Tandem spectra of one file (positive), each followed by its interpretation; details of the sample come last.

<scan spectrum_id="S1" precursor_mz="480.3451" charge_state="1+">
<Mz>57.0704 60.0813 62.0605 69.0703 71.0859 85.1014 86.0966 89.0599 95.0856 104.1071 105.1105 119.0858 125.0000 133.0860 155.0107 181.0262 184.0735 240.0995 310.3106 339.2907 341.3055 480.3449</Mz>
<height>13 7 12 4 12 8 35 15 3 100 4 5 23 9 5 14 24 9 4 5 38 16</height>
<ion>"C4H9+" "C3H10N+" "C2H8NO+" "" "C5H11+" "C6H13+" "C5H12N+" "" "" "C5H14NO+" "" "C9H11+" "C2H6O4P+" "" "C3H8O5P+" "C5H10O5P+" "C5H15NO4P+" "C8H19NO5P+" "" "C21H39O3+" "C21H41O3+" "precursor"</ion>
</scan>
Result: Probably LPC O-16:1, C24H50NO6P, as [M+H]+. Confidence 0.75. Elutes at 5.2 min.

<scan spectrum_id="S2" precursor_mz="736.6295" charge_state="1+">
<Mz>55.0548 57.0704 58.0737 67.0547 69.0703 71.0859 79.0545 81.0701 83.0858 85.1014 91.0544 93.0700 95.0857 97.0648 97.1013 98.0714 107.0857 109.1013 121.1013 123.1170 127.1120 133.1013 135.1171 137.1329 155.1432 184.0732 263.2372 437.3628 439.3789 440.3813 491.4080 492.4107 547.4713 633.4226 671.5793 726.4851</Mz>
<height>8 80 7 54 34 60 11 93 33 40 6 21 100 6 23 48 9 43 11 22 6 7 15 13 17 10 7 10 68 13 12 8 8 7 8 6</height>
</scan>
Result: Fragments with one fitting formula: 155.1432 C10H19O+, 137.1329 C10H17+, 135.1171 C10H15+, 133.1013 C10H13+, 127.1120 C8H15O+, 123.1170 C9H15+, 121.1013 C9H13+, 109.1013 C8H13+, 107.0857 C8H11+, 98.0714 C4H8N3+, 97.1013 C7H13+, 97.0648 C6H9O+, 95.0857 C7H11+, 93.0700 C7H9+, 91.0544 C7H7+, 85.1014 C6H13+, 83.0858 C6H11+, 81.0701 C6H9+, 79.0545 C6H7+, 71.0859 C5H11+, 69.0703 C5H9+, 67.0547 C5H7+, 57.0704 C4H9+. No formula scored well. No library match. Elutes at 8.0 min.

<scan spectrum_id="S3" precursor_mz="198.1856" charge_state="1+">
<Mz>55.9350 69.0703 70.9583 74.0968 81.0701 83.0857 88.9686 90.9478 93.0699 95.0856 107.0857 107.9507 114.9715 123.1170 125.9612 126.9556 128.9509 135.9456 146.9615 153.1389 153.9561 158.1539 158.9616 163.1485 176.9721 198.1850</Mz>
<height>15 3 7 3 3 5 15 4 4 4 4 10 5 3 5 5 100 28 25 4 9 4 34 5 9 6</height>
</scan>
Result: Likely inorganic or metal-containing ion. Confidence 0.80. Elutes at 3.6 min.

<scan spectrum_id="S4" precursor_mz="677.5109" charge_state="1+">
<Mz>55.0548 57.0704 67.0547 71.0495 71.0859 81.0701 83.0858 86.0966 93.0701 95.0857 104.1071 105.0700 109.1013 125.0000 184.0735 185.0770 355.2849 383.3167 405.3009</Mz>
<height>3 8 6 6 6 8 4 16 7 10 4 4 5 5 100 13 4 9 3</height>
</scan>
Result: Fragments with one fitting formula: 95.0857 C7H11+, 93.0701 C7H9+, 86.0966 C5H12N+, 81.0701 C6H9+, 71.0859 C5H11+, 71.0495 C4H7O+, 67.0547 C5H7+, 57.0704 C4H9+. No formula scored well. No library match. Elutes at 8.3 min.

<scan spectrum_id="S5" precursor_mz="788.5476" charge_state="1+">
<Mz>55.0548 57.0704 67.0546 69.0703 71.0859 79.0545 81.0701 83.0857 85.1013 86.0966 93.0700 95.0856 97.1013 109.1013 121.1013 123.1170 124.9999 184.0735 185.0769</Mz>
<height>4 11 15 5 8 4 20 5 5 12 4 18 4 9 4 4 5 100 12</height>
<ion>"" "C4H9+" "C5H7+" "C5H9+" "C5H11+" "C6H7+" "C6H9+" "C6H11+" "C6H13+" "C5H12N+" "C7H9+" "C7H11+" "" "C8H13+" "C9H13+" "" "C2H6O4P+" "C5H15NO4P+" ""</ion>
</scan>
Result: Probably PS 36:2, C42H78NO10P, as [M+H]+. Confidence 0.83. Elutes at 8.3 min.

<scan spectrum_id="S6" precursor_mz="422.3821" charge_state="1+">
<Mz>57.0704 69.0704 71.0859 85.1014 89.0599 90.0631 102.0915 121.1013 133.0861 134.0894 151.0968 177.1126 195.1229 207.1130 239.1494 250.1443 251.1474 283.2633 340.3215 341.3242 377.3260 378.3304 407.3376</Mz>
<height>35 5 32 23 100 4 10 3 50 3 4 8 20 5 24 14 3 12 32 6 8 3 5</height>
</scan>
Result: Fragments with one fitting formula: 133.0861 C6H13O3+, 102.0915 C5H12NO+, 89.0599 C4H9O2+, 85.1014 C6H13+, 71.0859 C5H11+, 57.0704 C4H9+. Commonly read as 133.0861 (polyethylene glycol unit), 89.0599 (polyethylene glycol unit), though other structures fit. No formula scored well. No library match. Elutes at 5.8 min.

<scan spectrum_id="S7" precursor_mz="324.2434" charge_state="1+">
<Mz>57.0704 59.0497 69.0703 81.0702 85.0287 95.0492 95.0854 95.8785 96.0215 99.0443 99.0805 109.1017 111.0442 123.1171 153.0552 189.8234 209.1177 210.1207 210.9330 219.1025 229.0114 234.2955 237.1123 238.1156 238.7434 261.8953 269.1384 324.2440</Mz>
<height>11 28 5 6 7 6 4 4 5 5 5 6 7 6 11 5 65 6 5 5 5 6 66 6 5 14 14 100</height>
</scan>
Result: Fragments with one fitting formula: 123.1171 C9H15+, 111.0442 C6H7O2+, 109.1017 C8H13+, 99.0805 C6H11O+, 99.0443 C5H7O2+, 95.0854 C7H11+, 95.0492 C6H7O+, 85.0287 C4H5O2+, 81.0702 C6H9+, 69.0703 C5H9+, 59.0497 C3H7O+, 57.0704 C4H9+. No formula scored well. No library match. Elutes at 4.3 min.

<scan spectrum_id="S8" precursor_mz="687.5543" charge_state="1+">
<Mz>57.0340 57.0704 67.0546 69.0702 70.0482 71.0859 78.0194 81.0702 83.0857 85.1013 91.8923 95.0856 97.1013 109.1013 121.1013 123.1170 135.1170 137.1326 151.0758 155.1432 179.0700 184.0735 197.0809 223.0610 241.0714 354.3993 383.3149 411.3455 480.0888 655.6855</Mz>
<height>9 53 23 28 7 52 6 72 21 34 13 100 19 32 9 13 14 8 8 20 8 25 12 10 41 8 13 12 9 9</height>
<ion>"C3H5O+" "C4H9+" "C5H7+" "C5H9+" "" "C5H11+" "" "C6H9+" "C6H11+" "C6H13+" "" "C7H11+" "C7H13+" "C8H13+" "C9H13+" "C9H15+" "C10H15+" "C10H17+" "C9H11O2+" "C10H19O+" "C10H11O3+" "C9H12O4+•" "C10H13O4+" "" "" "" "" "C23H48NaO4+" "" ""</ion>
</scan>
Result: Likely formula C41H76O6 ([M+Na]+, ion C41H76NaO6+). Class: Glycerolipids. Confidence 0.78. Elutes at 8.2 min.

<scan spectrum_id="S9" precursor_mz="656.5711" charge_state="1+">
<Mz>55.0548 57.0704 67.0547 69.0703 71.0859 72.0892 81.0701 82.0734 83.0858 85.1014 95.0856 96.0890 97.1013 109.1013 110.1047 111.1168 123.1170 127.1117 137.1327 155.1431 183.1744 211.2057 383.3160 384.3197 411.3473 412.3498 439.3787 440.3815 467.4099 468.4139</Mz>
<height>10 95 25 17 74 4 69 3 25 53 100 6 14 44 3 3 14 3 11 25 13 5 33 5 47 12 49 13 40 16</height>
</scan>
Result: Fragments with one fitting formula: 155.1431 C10H19O+, 137.1327 C10H17+, 123.1170 C9H15+, 109.1013 C8H13+, 97.1013 C7H13+, 95.0856 C7H11+, 85.1014 C6H13+, 83.0858 C6H11+, 81.0701 C6H9+, 71.0859 C5H11+, 69.0703 C5H9+, 67.0547 C5H7+, 57.0704 C4H9+, 55.0548 C4H7+. No formula scored well. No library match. Elutes at 8.0 min.

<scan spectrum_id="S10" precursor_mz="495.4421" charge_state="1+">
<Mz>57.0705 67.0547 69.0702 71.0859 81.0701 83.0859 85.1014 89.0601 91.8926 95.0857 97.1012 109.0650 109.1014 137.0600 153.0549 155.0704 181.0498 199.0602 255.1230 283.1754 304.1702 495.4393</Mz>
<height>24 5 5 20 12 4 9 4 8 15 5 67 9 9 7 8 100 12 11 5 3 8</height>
<ion>"C4H9+" "C5H7+" "C5H9+" "C5H11+" "C6H9+" "" "C6H13+" "" "" "C7H11+" "C7H13+" "C7H9O+" "C8H13+" "C8H9O2+" "C8H9O3+" "C8H11O3+" "" "" "" "" "" "precursor"</ion>
</scan>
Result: Ion formula probably C31H59O4+. Possibly formed in the source. Confidence 0.58. Elutes at 7.4 min.

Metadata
Organism: Mus musculus
Mass spectrometer: Q Exactive
This injection: method: C18 positive mode DDA Q Exactive
Study: Maternal Infant Mouse Antibiotics
Tags: antibiotics, milk
